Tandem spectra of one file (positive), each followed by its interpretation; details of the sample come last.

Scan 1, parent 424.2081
picco 318.1107 int. 7
picco 317.1037 int. 29
picco 294.1192 int. 9
picco 293.1145 int. 69 "C14H17N2O5+"
picco 262.1277 int. 6 "C11H20NO6+"
picco 248.1106 int. 9
picco 247.1075 int. 45 "C13H15N2O3+"
picco 244.1187 int. 9 "C11H18NO5+"
picco 243.1345 int. 23 "C11H19N2O4+"
picco 215.1395 int. 58 "C10H19N2O3+"
picco 213.1291 int. 5
picco 207.0670 int. 8
picco 197.1304 int. 6
picco 183.0853 int. 9
picco 182.0816 int. 77 "C9H12NO3+"
picco 167.0242 int. 10
picco 166.0574 int. 11
picco 165.0544 int. 100 "C9H9O3+"
picco 149.0119 int. 22
picco 147.0443 int. 14 "C9H7O2+"
picco 137.0803 int. 7
picco 136.0755 int. 50 "C8H10NO+"
picco 131.0007 int. 17
picco 123.0442 int. 15 "C7H7O2+"
picco 120.0799 int. 5 "C8H10N+"
picco 102.0546 int. 16 "C4H8NO2+"
picco 86.0953 int. 67
picco 84.0432 int. 6
Tentatively Ile-Glu-Tyr, CCC(C)C(N)C(=O)NC(CCC(=O)O)C(=O)NC(Cc1ccc(O)cc1)C(=O)O or a related isomer (C20H29N3O7, [M+H]+). Observed at 2.5 min.
Chance of each structure for C20H29N3O7 [M+H]+: Ile-Glu-Tyr, CCC(C)C(N)C(=O)NC(CCC(=O)O)C(=O)NC(Cc1ccc(O)cc1)C(=O)O (0.19); Leu-Glu-Tyr, CC(C)CC(N)C(=O)NC(CCC(=O)O)C(=O)NC(Cc1ccc(O)cc1)C(=O)O (0.06); none of these (0.75)

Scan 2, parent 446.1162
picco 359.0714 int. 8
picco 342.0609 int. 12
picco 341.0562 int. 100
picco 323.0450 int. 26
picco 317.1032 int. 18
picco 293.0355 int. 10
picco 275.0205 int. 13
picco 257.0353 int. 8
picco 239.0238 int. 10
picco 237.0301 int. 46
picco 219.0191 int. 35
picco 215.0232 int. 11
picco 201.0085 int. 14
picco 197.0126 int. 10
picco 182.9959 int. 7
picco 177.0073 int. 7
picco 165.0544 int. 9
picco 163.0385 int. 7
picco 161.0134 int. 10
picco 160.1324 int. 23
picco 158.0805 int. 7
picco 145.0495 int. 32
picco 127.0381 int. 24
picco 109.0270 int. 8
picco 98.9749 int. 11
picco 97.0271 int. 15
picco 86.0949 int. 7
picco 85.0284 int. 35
Small ions: 85.0284 C4H5O2+. Observed at 2.2 min.

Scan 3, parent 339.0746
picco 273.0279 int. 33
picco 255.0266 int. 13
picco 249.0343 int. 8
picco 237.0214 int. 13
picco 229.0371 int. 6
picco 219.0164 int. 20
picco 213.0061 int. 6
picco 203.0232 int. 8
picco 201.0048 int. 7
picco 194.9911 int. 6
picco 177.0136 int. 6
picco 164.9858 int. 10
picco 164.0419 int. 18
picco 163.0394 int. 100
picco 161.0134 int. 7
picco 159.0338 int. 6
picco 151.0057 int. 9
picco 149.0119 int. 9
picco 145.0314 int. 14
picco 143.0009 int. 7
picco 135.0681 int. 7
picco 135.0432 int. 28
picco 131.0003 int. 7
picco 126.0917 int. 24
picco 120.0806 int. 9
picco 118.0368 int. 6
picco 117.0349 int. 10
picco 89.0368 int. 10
Small ions: 126.0917 C7H12NO+, 120.0806 C8H10N+. Observed at 2.1 min.

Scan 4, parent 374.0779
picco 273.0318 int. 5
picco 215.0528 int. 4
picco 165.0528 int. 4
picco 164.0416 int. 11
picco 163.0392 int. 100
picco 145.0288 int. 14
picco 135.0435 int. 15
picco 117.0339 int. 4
Unknown. Observed at 2.0 min.

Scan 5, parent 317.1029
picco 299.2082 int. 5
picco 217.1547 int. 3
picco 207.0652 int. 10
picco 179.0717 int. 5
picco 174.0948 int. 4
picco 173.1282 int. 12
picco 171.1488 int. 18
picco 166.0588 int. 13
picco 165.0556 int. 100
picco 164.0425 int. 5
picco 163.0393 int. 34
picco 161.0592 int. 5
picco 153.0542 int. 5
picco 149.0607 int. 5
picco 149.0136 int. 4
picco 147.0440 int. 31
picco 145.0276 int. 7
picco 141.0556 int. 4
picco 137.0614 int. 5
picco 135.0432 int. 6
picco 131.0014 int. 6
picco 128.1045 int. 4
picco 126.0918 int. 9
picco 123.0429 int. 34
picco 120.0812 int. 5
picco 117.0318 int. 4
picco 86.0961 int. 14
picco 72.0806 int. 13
Small ions: 126.0918 C7H12NO+, 86.0961 C5H12N+, 72.0806 C4H10N+. Observed at 2.0 min.

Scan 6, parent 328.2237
picco 229.1555 int. 15 "C11H21N2O3+"
picco 213.1609 int. 9 "C11H21N2O2+"
picco 186.1692 int. 4
picco 185.1652 int. 57 "C10H21N2O+"
picco 172.0968 int. 4
picco 164.9865 int. 4
picco 154.0873 int. 21
picco 147.0445 int. 6 "C9H7O2+"
picco 126.0921 int. 5 "C7H12NO+"
picco 117.0733 int. 6
picco 116.0699 int. 100 "C5H10NO2+"
picco 87.0987 int. 3
picco 86.0960 int. 53 "C5H12N+"
picco 72.0797 int. 30
picco 70.0645 int. 12 "C4H8N+"
Tentatively Leu-Val-Pro, CC(C)CC(N)C(=O)NC(C(=O)N1CCCC1C(=O)O)C(C)C or a related isomer (C16H29N3O4, [M+H]+). Observed at 2.4 min.
Chance of each structure for C16H29N3O4 [M+H]+: Ile-Val-Pro, CCC(C)C(N)C(=O)NC(C(=O)N1CCCC1C(=O)O)C(C)C (0.10); Val-Ile-Pro, CCC(C)C(NC(=O)C(N)C(C)C)C(=O)N1CCCC1C(=O)O (0.08); Leu-Val-Pro, CC(C)CC(N)C(=O)NC(C(=O)N1CCCC1C(=O)O)C(C)C (0.06); Val-Leu-Pro, CC(C)CC(NC(=O)C(N)C(C)C)C(=O)N1CCCC1C(=O)O (0.04); none of these (0.72)

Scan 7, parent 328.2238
picco 229.1561 int. 18 "C14H19N3+•"
picco 213.1603 int. 7 "C11H21N2O2+"
picco 186.1686 int. 5
picco 185.1652 int. 59 "C10H21N2O+"
picco 172.0987 int. 5
picco 164.9856 int. 5
picco 154.0863 int. 7 "C8H12NO2+"
picco 147.0448 int. 6 "C9H7O2+"
picco 117.0731 int. 3
picco 116.0701 int. 100 "C5H10NO2+"
picco 86.0954 int. 49 "C5H12N+"
picco 72.0804 int. 21 "C4H10N+"
picco 70.0645 int. 11 "C4H8N+"
Tentatively Leu-Val-Pro, CC(C)CC(N)C(=O)NC(C(=O)N1CCCC1C(=O)O)C(C)C or a related isomer (C16H29N3O4, [M+H]+). Observed at 2.4 min.
Chance of each structure for C16H29N3O4 [M+H]+: Ile-Val-Pro, CCC(C)C(N)C(=O)NC(C(=O)N1CCCC1C(=O)O)C(C)C (0.10); Val-Ile-Pro, CCC(C)C(NC(=O)C(N)C(C)C)C(=O)N1CCCC1C(=O)O (0.08); Leu-Val-Pro, CC(C)CC(N)C(=O)NC(C(=O)N1CCCC1C(=O)O)C(C)C (0.06); Val-Leu-Pro, CC(C)CC(NC(=O)C(N)C(C)C)C(=O)N1CCCC1C(=O)O (0.04); none of these (0.72)

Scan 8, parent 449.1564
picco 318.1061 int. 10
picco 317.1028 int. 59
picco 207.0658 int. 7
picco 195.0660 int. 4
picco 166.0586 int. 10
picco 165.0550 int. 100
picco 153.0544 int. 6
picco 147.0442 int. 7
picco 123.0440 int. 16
Candidate ion formulas, none certain: C21H25N2O9+ 0.69. The first would be C21H24N2O9 as [M+H]+. Assuming C21H25N2O9+: main product ions: 317.1028 C17H17O6+, 207.0658 C11H11O4+, 195.0660 C10H11O4+, 165.0550 C9H9O3+, 153.0544 C8H9O3+, 147.0442 C9H7O2+, 123.0440 C7H7O2+. Observed at 2.3 min.

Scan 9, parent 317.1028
picco 207.0658 int. 13 "C11H11O4+"
picco 179.0697 int. 6 "C10H11O3+"
picco 177.0550 int. 3
picco 166.0580 int. 9
picco 165.0550 int. 100 "C9H9O3+"
picco 161.0602 int. 7 "C10H9O2+"
picco 159.1132 int. 23
picco 153.0532 int. 6
picco 148.0476 int. 3
picco 147.0439 int. 26 "C9H7O2+"
picco 137.0584 int. 3
picco 128.1057 int. 5
picco 123.1166 int. 21
picco 123.0437 int. 38 "C7H7O2+"
picco 119.0490 int. 6 "C8H7O+"
picco 115.0380 int. 6 "C5H7O3+"
picco 114.0916 int. 4
picco 107.0499 int. 3
picco 103.0956 int. 4
picco 102.0907 int. 69
picco 86.0961 int. 5
picco 84.0805 int. 7
picco 81.0692 int. 8 "C6H9+"
picco 72.0797 int. 5
Ion C17H17O6+, likely [M+H]+ of C17H16O6; structure open. Observed at 2.3 min.

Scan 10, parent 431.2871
picco 234.1525 int. 3
picco 233.1493 int. 24 "C10H21N2O4+"
picco 215.1389 int. 8 "C10H19N2O3+"
picco 213.1613 int. 6
picco 200.1472 int. 8
picco 199.1456 int. 56
picco 185.1651 int. 16 "C10H21N2O+"
picco 172.1530 int. 13
picco 171.1497 int. 100 "C9H19N2O+"
picco 163.0387 int. 9 "C9H7O3+"
picco 156.1372 int. 11
picco 120.0658 int. 6 "C4H10NO3+"
picco 87.0999 int. 4
picco 86.0959 int. 50 "C5H12N+"
picco 72.0797 int. 25
Ion C20H39N4O6+, likely [M+H]+ of C20H38N4O6; structure open. Observed at 2.5 min.
Chance of each structure for C20H38N4O6 [M+H]+: CC(C)CC(NC(=O)C(NC(=O)C(N)C(C)C)C(C)C)C(=O)NC(C(=O)O)C(C)O (in silico) (0.08); CCC(C)C(NC(=O)C(NC(=O)C(N)C(C)C)C(C)C)C(=O)NC(C(=O)O)C(C)O (in silico) (0.05); none of these (0.87)

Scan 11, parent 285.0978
picco 163.0402 int. 17
picco 145.0495 int. 43 "C6H9O4+"
picco 141.0527 int. 4
picco 135.0437 int. 3
picco 131.0015 int. 4
picco 129.1027 int. 5
picco 127.0389 int. 39 "C6H7O3+"
picco 124.0481 int. 8
picco 123.0440 int. 100 "C7H7O2+"
picco 115.0380 int. 4
picco 109.0274 int. 15 "C6H5O2+"
picco 105.0332 int. 16 "C7H5O+"
picco 101.0226 int. 4 "C4H5O3+"
picco 99.0434 int. 5 "C5H7O2+"
picco 97.0278 int. 26 "C5H5O2+"
picco 85.0273 int. 66
picco 81.0326 int. 10 "C5H5O+"
picco 79.0541 int. 21 "C6H7+"
picco 69.0327 int. 7 "C4H5O+"
[M+H]+ of C13H16O7; probably Benzoyl-beta-D-glucoside, O=C(OC1OC(CO)C(O)C(O)C1O)c1ccccc1 or a near isomer. Likely class: Organooxygen compounds. Observed at 2.1 min.
Chance of each structure for C13H16O7 [M+H]+: Benzoyl-beta-D-glucoside, O=C(OC1OC(CO)C(O)C(O)C1O)c1ccccc1 (0.75); none of these (0.25)

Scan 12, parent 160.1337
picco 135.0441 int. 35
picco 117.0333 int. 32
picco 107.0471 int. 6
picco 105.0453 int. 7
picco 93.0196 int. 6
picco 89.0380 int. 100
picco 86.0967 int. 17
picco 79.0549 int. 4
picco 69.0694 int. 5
Ion formula probably C8H18NO2+. Some main peaks are unassigned, so the spectrum may be mixed. Observed at 2.1 min.

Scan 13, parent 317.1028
picco 207.0649 int. 9 "C11H11O4+"
picco 179.0714 int. 3
picco 166.0586 int. 7
picco 165.0549 int. 100 "C9H9O3+"
picco 161.0609 int. 5
picco 159.1133 int. 20
picco 153.0534 int. 6
picco 147.0445 int. 21 "C9H7O2+"
picco 123.1167 int. 4
picco 123.0435 int. 34 "C7H7O2+"
picco 119.0492 int. 5 "C8H7O+"
picco 102.0909 int. 14
picco 86.0954 int. 5
picco 84.0802 int. 3
Ion C17H17O6+, likely [M+H]+ of C17H16O6; structure open. Observed at 2.4 min.

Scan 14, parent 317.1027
picco 277.1299 int. 5
picco 259.1173 int. 4
picco 227.0031 int. 10
picco 208.0706 int. 4
picco 207.0663 int. 16 "C11H11O4+"
picco 177.0567 int. 5
picco 173.1284 int. 9
picco 172.1535 int. 5
picco 171.1497 int. 15
picco 166.0597 int. 5
picco 165.0551 int. 100 "C9H9O3+"
picco 163.0390 int. 24 "C9H7O3+"
picco 161.0608 int. 5
picco 153.0560 int. 5
picco 149.0616 int. 8
picco 149.0130 int. 5
picco 148.0486 int. 4
picco 147.0441 int. 19 "C9H7O2+"
picco 147.0112 int. 4
picco 141.0582 int. 5
picco 137.0583 int. 4
picco 135.0463 int. 5
picco 127.0938 int. 4
picco 126.0888 int. 5
picco 123.0438 int. 28 "C7H7O2+"
picco 119.0488 int. 11 "C8H7O+"
picco 72.0817 int. 7
picco 70.0643 int. 6
Ion C17H17O6+, likely [M+H]+ of C17H16O6; structure open. This scan alone may not settle the call. Observed at 2.0 min.

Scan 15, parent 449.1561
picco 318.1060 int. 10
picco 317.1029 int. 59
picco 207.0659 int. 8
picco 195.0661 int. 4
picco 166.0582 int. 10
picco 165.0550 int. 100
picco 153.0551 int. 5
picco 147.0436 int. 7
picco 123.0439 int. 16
Candidate ion formulas, none certain: C21H25N2O9+ 0.60. The first would be C21H24N2O9 as [M+H]+. Assuming C21H25N2O9+: assigned ions: 317.1029 C17H17O6+, 207.0659 C11H11O4+, 165.0550 C9H9O3+, 153.0551 C8H9O3+, 147.0436 C9H7O2+, 123.0439 C7H7O2+. Observed at 2.4 min.

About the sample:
Sample origin: Malus domestica
Acquired on: maXis
Run details: strain: Granny; material: apple cider; method: maXis Impact HD, C18, positive; extract: ethanol-water (9:1)
